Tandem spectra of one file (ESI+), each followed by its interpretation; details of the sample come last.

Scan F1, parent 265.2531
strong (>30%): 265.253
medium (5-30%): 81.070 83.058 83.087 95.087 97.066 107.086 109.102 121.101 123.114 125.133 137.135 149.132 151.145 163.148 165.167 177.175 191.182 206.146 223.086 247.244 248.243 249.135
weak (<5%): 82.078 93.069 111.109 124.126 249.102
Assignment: The ion is C18H33O+. It comes off at 458 s.

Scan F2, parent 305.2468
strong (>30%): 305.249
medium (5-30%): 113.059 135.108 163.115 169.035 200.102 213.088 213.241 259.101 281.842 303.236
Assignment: Ion formula probably C20H33O2+. A better scan would help confirm this. It comes off at 456 s.

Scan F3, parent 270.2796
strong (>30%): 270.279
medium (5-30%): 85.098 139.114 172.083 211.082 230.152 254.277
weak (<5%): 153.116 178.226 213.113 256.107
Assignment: Ion formula probably C17H36NO+. A better scan would help confirm this. It comes off at 485 s.

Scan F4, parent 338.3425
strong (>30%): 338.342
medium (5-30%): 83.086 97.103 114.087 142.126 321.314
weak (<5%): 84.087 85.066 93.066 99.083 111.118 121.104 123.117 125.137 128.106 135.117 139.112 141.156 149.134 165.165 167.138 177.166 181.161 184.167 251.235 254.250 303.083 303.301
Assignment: Likely the lipid FA 22:1 amide (C22H43NO, [M+H]+). It comes off at 495 s.

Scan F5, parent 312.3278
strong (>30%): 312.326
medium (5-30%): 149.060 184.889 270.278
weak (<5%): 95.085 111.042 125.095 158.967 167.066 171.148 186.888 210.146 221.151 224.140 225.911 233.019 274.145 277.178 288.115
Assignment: Ion formula probably C20H42NO+. A better scan would help confirm this. It comes off at 490 s.

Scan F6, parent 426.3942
strong (>30%): 408.383 [C26H50NO2+] 409.389 426.395 [C26H52NO3+ precursor]
medium (5-30%): 138.128 [C9H16N+] 166.123 [C10H16NO+] 184.132 242.288 380.388 [C25H50NO+]
weak (<5%): 85.027 120.080 134.984 145.099 151.084 184.101 184.894 185.121 185.140 240.266 241.271 243.289 263.162 293.178 299.057 307.958 339.727 385.236 410.422 418.272
Assignment: The ion is C26H52NO3+. A better scan would help confirm this. Confidence 0.94. It comes off at 464 s.

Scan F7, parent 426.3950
strong (>30%): 184.134 [C10H18NO2+] 242.283 408.385 [C26H50NO2+] 426.396 [C26H52NO3+ precursor]
medium (5-30%): 85.029 [C4H5O2+] 85.106 93.073 138.128 [C9H16N+] 167.116 240.268 [C16H34N+] 243.268 [C16H35O+] 293.881 366.340 [C23H44NO2+] 380.385 381.381 409.387 410.392
weak (<5%): 121.100 152.988 166.123 [C10H16NO+] 174.995 178.019 185.136 231.993 242.253 296.697 369.302 424.217
Assignment: The ion is C26H52NO3+. A better scan would help confirm this. Confidence 0.96. It comes off at 464 s.

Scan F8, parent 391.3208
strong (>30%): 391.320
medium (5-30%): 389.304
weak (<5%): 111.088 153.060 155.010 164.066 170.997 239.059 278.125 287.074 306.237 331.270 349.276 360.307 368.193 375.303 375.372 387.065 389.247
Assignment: Candidate ion formulas, none certain: C25H43O3+, score 0.12. It comes off at 460 s.

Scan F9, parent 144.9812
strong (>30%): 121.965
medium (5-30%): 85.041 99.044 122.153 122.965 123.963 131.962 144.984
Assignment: Reads as inorganic or metal-containing ion. Confidence 0.80. It comes off at 489 s.

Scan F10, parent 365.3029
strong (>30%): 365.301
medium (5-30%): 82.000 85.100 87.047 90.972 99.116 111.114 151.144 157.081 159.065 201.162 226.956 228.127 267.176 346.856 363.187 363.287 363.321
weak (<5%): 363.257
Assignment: Ion formula probably C21H42NaO3+. This ion alone may not settle the call. It comes off at 479 s.

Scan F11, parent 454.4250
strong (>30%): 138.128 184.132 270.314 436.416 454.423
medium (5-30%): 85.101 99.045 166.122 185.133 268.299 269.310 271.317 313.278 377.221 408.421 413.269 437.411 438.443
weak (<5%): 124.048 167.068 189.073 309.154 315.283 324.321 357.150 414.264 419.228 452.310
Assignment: Precursor loses H2O to 436.416, CH2O2 to 408.421. Low-mass fragments fit 138.128 C9H16N+, 99.045 C5H7O2+, 85.101 C6H13+. It comes off at 493 s.

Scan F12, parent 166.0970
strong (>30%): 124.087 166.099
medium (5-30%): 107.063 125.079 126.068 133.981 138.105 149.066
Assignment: Precursor loses C2H2O to 124.087. Low-mass fragments fit 124.087 C6H10N3+. It comes off at 485 s.

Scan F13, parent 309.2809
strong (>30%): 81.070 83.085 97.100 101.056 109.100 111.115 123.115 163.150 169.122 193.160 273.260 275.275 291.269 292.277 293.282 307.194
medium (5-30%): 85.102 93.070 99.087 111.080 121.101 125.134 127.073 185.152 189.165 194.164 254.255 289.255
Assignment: The ion is C20H37O2+. It comes off at 462 s.

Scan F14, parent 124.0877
strong (>30%): 124.087 [C6H10N3+ precursor]
medium (5-30%): 83.060 [C4H7N2+]
weak (<5%): 84.043 115.969
Assignment: Ion formula probably C6H10N3+. A better scan would help confirm this. Confidence 0.66. It comes off at 471 s.

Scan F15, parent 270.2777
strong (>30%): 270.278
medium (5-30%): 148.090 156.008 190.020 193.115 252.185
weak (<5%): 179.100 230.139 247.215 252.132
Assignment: The ion is C17H36NO+. A better scan would help confirm this. It comes off at 475 s.

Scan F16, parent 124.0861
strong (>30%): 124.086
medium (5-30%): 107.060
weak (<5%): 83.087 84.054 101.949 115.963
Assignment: The ion is C6H10N3+. A better scan would help confirm this. It comes off at 464 s.

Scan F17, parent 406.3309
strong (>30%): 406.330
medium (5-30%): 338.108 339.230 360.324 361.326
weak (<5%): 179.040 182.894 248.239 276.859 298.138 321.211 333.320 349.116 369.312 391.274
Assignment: Ion formula probably C25H44NO3+. It comes off at 456 s.

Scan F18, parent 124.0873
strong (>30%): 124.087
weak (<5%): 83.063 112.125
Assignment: The ion is C6H10N3+. A better scan would help confirm this. It comes off at 502 s.

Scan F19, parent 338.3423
strong (>30%): 338.342 [C22H44NO+ precursor]
medium (5-30%): 83.086 [C6H11+] 303.306 [C22H39+] 321.316 [C22H41O+]
weak (<5%): 81.069 95.085 [C7H11+] 97.065 [C6H9O+] 97.103 107.084 109.100 111.117 [C8H15+] 114.091 [C6H12NO+] 121.102 [C9H13+] 123.117 [C9H15+] 125.133 [C9H17+] 128.107 [C7H14NO+] 135.118 [C10H15+] 137.130 142.120 156.137 170.153 [C10H20NO+] 184.170 [C11H22NO+] 212.202 [C13H26NO+] 226.217 [C14H28NO+] 240.233 [C15H30NO+] 282.277 304.311 322.323
Assignment: Tentatively the lipid FA 22:1 amide (C22H43NO, [M+H]+). Confidence 0.50. It comes off at 495 s.

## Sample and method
Organism: Homo sapiens
MS platform: impact
Clinical group: healthy
Extract: ethanol-water (9:1)
Time: day 6
Material: feces
Method: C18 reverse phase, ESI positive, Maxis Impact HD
Title: Malawi Legume Study
MassIVE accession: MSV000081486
